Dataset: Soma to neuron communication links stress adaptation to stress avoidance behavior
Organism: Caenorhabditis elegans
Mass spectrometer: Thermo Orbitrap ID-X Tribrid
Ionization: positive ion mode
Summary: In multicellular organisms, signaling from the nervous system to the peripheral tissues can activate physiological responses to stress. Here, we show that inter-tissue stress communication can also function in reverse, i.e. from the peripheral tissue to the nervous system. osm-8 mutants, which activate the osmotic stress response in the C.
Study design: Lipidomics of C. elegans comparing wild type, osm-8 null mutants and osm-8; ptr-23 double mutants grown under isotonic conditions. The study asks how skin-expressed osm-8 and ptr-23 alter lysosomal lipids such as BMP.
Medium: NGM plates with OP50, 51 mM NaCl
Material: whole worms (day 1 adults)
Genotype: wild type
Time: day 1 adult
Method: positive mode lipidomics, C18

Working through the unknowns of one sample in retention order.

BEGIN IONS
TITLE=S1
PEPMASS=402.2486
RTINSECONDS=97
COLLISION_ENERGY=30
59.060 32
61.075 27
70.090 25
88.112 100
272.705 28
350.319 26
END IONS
Ion formula probably C20H36NO7+. A better scan would help confirm this. Some main peaks are unassigned, so the spectrum may be mixed. The spectrum may be mixed.

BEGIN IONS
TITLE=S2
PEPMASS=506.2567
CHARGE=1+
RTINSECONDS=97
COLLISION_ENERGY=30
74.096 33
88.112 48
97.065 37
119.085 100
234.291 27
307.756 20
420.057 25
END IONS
Small ions: 119.085 C9H11+, 97.065 C6H9O+, 88.112 C5H14N+, 74.096 C4H12N+. No confident formula. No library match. The spectrum may be mixed.

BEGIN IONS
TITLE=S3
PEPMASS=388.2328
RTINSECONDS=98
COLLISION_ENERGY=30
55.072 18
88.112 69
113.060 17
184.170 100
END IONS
Ion formula probably C19H34NO7+. This ion alone may not settle the call. The spectrum may be mixed.
Annotated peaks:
- 88.112 = C5H14N+
- 113.060 = C6H9O2+
- 184.170 = C11H22NO+

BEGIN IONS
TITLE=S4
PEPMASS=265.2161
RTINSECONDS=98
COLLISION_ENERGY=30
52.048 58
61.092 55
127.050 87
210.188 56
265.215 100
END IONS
Ion formula probably C17H29O2+. A better scan would help confirm this. Some main peaks are unassigned, so the spectrum may be mixed. The spectrum may be mixed.

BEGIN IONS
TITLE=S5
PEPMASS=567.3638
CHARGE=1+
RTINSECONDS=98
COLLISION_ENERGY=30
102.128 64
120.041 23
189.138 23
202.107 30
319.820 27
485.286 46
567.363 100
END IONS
Ion formula probably C30H51N2O8+. A better scan would help confirm this.
Annotated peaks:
- 102.128 = C6H16N+
- 189.138 = C12H17N2+
- 202.107 = C9H16NO4+
- 485.286 = C24H41N2O8+
- 567.363 = precursor

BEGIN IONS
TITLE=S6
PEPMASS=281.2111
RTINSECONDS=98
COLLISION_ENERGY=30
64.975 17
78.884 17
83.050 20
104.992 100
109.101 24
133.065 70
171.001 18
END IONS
Ion formula C17H29O3+; adduct and structure open. A better scan would help confirm this. Some main peaks are unassigned, so the spectrum may be mixed. The spectrum may be mixed.

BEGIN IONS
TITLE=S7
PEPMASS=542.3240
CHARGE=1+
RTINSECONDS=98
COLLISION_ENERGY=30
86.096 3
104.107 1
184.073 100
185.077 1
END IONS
Probably LPC 20:5, C28H48NO7P, as [M+H]+.
Annotated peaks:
- 184.073 = C5H15NO4P+

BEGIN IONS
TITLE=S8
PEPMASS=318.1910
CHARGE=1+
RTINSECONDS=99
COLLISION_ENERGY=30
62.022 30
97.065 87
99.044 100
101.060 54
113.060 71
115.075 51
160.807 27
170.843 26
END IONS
Ion formula probably C15H28NO6+.
Annotated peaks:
- 97.065 = C6H9O+
- 99.044 = C5H7O2+
- 101.060 = C5H9O2+
- 113.060 = C6H9O2+
- 115.075 = C6H11O2+
